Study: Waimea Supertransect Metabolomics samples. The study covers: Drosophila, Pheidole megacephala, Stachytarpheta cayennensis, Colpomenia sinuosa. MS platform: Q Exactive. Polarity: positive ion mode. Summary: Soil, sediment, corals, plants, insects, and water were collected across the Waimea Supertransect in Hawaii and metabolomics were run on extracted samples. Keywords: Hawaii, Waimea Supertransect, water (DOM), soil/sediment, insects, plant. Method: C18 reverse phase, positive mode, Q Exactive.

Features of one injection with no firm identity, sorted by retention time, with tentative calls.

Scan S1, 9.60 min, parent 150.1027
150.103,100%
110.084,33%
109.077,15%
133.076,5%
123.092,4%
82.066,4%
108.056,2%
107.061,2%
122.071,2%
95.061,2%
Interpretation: Precursor loses NH3 to 133.076, HCN to 123.092. By mass alone: 109.077 C6H9N2+, 108.056 C5H6N3+, 82.066 C5H8N+. No confident formula. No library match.

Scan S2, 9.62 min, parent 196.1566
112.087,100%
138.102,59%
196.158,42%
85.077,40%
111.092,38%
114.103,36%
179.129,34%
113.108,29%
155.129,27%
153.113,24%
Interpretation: Best ion formula, uncertain: C9H18N5+. Confidence 0.73.
Fragment ions: 196.158: precursor | 114.103: C5H12N3+ loss of C4H6N2 | 113.108: C6H13N2+ loss of C3H5N3 | 112.087: C5H10N3+ loss of C4H8N2 | 111.092: C6H11N2+ loss of C3H7N3 | 85.077: C4H9N2+ loss of C5H9N3

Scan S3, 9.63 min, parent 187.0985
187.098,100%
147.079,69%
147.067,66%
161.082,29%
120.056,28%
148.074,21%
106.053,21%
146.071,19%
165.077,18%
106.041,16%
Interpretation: By mass alone: 161.082 C7H13O4+, 147.067 C6H11O4+, 106.041 C5H4N3+. No confident formula. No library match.

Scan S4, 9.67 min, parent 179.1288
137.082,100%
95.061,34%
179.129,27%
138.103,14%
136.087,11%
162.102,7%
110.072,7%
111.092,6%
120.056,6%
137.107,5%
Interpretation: By mass alone: 95.061 C5H7N2+. No confident formula. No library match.

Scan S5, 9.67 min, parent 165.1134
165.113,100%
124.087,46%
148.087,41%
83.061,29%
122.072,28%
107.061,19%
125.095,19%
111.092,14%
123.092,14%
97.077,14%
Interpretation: The ion at 83.061 would be the monomer if this is a proton-bound dimer. Precursor loses NH3 to 148.087. By mass alone: 107.061 C6H7N2+, 97.077 C5H9N2+, 83.061 C4H7N2+. No confident formula. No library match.

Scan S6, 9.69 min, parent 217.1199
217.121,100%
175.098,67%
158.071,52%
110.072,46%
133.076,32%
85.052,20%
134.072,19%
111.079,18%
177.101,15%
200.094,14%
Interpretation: Likely formula C10H12N6 ([M+H]+, ion C10H13N6+). Confidence 0.77.
Fragment ions: 217.121: precursor | 200.094: C10H10N5+ loss of NH3 | 133.076: C8H9N2+ loss of C2H4N4 | 110.072: C5H8N3+ loss of C5H5N3

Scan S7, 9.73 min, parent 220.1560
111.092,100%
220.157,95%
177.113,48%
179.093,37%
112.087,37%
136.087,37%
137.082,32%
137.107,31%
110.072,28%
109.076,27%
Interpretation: By mass alone: 112.087 C5H10N3+, 111.092 C6H11N2+, 109.076 C6H9N2+. No confident formula. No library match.

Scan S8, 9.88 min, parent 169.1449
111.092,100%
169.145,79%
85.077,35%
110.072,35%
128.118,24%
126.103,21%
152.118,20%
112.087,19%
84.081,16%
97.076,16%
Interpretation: Precursor loses NH3 to 152.118, C3H9N to 110.072. By mass alone: 112.087 C5H10N3+, 110.072 C5H8N3+, 97.076 C5H9N2+, 85.077 C4H9N2+, 84.081 C5H10N+. No confident formula. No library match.

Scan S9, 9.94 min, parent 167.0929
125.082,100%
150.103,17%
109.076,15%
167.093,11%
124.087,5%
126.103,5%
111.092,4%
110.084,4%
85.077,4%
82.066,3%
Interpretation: Precursor loses C2H2O to 125.082. By mass alone: 109.076 C6H9N2+. No confident formula. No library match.

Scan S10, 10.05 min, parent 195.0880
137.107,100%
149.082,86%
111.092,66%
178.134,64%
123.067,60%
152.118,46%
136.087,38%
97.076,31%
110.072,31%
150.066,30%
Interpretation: Precursor loses CH3NO to 150.066, CH2O2 to 149.082. By mass alone: 149.082 C6H13O4+, 110.072 C5H8N3+, 97.076 C5H9N2+. No confident formula. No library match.

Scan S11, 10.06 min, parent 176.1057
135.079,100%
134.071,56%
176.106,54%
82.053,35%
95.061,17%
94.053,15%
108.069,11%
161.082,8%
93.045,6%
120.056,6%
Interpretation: By mass alone: 161.082 C7H13O4+. No confident formula. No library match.

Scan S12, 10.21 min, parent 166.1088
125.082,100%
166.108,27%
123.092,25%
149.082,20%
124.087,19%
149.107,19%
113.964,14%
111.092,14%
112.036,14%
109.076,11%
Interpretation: Precursor loses NH3 to 149.082. By mass alone: 149.082 C6H13O4+, 109.076 C6H9N2+. No confident formula. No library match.

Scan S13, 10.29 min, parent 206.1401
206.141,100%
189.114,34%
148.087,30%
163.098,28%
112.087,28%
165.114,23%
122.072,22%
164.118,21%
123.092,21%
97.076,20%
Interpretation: Precursor loses NH3 to 189.114. By mass alone: 165.114 C7H17O4+, 163.098 C7H15O4+, 97.076 C5H9N2+. No confident formula. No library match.

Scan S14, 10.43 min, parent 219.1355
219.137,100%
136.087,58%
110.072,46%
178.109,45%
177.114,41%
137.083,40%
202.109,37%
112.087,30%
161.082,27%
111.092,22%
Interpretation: The ion at 110.072 would be the monomer if this is a proton-bound dimer. Precursor loses NH3 to 202.109. By mass alone: 161.082 C7H13O4+, 110.072 C5H8N3+. No confident formula. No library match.

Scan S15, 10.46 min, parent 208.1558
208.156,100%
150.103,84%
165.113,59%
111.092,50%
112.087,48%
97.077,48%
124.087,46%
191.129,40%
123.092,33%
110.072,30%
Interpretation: Precursor loses NH3 to 191.129. By mass alone: 165.113 C7H17O4+, 112.087 C5H10N3+, 111.092 C6H11N2+, 97.077 C5H9N2+. No confident formula. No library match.

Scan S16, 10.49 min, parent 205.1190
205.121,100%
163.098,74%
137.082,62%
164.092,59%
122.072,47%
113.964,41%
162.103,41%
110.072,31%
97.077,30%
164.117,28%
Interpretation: By mass alone: 163.098 C7H15O4+, 110.072 C5H8N3+, 97.077 C5H9N2+. No confident formula. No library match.

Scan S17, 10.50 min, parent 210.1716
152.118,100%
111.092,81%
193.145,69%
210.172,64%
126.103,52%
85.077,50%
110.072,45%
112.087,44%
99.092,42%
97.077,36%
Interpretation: Precursor loses NH3 to 193.145. By mass alone: 112.087 C5H10N3+, 110.072 C5H8N3+, 99.092 C5H11N2+, 97.077 C5H9N2+, 85.077 C4H9N2+. No confident formula. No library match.

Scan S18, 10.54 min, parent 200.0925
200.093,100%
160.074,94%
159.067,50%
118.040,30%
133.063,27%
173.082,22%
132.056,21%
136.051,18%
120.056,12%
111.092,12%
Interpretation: Precursor loses HCN to 173.082. By mass alone: 173.082 C8H13O4+, 159.067 C7H11O4+. No confident formula. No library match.

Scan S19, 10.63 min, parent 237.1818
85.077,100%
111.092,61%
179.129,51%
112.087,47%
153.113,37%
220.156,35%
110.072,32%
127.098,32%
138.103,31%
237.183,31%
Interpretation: Precursor loses NH3 to 220.156. By mass alone: 112.087 C5H10N3+, 110.072 C5H8N3+. No confident formula. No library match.

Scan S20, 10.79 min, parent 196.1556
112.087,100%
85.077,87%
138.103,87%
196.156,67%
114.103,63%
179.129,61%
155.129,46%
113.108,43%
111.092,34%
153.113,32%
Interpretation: Best ion formula, uncertain: C9H18N5+. Confidence 0.73.
Fragment ions: 196.156: precursor | 114.103: C5H12N3+ loss of C4H6N2 | 113.108: C6H13N2+ loss of C3H5N3 | 112.087: C5H10N3+ loss of C4H8N2 | 111.092: C6H11N2+ loss of C3H7N3 | 85.077: C4H9N2+ loss of C5H9N3

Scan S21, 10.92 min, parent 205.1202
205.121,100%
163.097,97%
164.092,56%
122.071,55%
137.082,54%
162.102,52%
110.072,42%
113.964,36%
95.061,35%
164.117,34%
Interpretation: By mass alone: 110.072 C5H8N3+. No confident formula. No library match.

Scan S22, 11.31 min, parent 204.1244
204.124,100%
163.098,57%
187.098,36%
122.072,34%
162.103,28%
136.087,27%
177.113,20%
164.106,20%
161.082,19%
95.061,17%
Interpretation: Precursor loses NH3 to 187.098, HCN to 177.113. By mass alone: 163.098 C7H15O4+, 161.082 C7H13O4+, 95.061 C5H7N2+. No confident formula. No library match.

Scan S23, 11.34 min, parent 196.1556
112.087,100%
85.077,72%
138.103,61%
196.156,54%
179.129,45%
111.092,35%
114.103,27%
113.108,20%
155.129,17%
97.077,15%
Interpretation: Best ion formula, uncertain: C9H18N5+. Confidence 0.73.
Fragment ions: 196.156: precursor | 114.103: C5H12N3+ loss of C4H6N2 | 113.108: C6H13N2+ loss of C3H5N3 | 112.087: C5H10N3+ loss of C4H8N2 | 111.092: C6H11N2+ loss of C3H7N3 | 97.077: C5H9N2+ loss of C4H9N3 | 85.077: C4H9N2+ loss of C5H9N3

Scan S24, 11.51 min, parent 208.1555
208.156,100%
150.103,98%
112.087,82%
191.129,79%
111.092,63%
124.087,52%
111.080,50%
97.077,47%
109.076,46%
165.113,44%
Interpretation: Precursor loses NH3 to 191.129. By mass alone: 165.113 C7H17O4+, 112.087 C5H10N3+, 97.077 C5H9N2+. No confident formula. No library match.

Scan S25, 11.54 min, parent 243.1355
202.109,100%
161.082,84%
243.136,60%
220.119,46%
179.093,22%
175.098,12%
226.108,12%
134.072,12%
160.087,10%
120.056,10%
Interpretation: Precursor loses NH3 to 226.108. By mass alone: 161.082 C7H13O4+. No confident formula. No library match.

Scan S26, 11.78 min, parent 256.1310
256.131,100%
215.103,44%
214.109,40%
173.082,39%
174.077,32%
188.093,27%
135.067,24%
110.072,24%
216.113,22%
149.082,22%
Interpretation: Precursor loses C6H10O4 to 110.072. By mass alone: 173.082 C8H13O4+, 135.067 C5H11O4+. No confident formula. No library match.

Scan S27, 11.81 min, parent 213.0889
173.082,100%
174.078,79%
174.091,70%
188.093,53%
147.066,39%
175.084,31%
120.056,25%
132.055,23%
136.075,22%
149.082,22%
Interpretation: By mass alone: 149.082 C6H13O4+. No confident formula. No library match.

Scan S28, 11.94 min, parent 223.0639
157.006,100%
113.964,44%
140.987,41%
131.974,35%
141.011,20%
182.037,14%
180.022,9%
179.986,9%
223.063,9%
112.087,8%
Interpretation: Reads as iron adduct ion (FeC8H18NONa+). Confidence 0.91.

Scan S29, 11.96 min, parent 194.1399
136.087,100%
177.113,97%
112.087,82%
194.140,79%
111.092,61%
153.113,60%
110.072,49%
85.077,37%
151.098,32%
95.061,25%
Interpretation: Precursor loses NH3 to 177.113. By mass alone: 151.098 C6H15O4+, 95.061 C5H7N2+, 85.077 C4H9N2+. No confident formula. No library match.

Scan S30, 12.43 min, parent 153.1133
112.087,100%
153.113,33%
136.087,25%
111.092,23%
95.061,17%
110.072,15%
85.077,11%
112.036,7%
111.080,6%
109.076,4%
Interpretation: Best ion formula, uncertain: C7H13N4+. Confidence 0.84.
Fragment ions: 153.113: precursor | 112.087: C5H10N3+ loss of C2H3N | 111.092: C6H11N2+ loss of CH2N2 | 110.072: C5H8N3+ loss of C2H5N | 95.061: C5H7N2+ loss of C2H6N2 | 85.077: C4H9N2+ loss of C3H4N2

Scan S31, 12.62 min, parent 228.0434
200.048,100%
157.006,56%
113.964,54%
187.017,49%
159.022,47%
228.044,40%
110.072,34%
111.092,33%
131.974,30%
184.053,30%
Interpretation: Reads as iron adduct ion (FeC7H17O3Na+). Confidence 0.82.

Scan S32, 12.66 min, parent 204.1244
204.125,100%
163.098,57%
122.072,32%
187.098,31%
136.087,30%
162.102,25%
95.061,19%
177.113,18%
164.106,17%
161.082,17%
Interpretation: Precursor loses NH3 to 187.098, HCN to 177.113. By mass alone: 163.098 C7H15O4+, 161.082 C7H13O4+, 95.061 C5H7N2+. No confident formula. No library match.

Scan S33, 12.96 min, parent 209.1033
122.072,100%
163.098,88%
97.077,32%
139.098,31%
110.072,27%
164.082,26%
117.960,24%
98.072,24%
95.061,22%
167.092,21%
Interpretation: Precursor loses C2H2O to 167.092, CH3NO to 164.082, CH2O2 to 163.098. By mass alone: 163.098 C7H15O4+, 98.072 C4H8N3+, 97.077 C5H9N2+, 95.061 C5H7N2+. No confident formula. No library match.

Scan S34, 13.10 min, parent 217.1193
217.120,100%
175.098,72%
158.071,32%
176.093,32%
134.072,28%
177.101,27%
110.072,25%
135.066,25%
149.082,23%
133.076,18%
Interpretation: By mass alone: 149.082 C6H13O4+, 135.066 C5H11O4+. No confident formula. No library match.
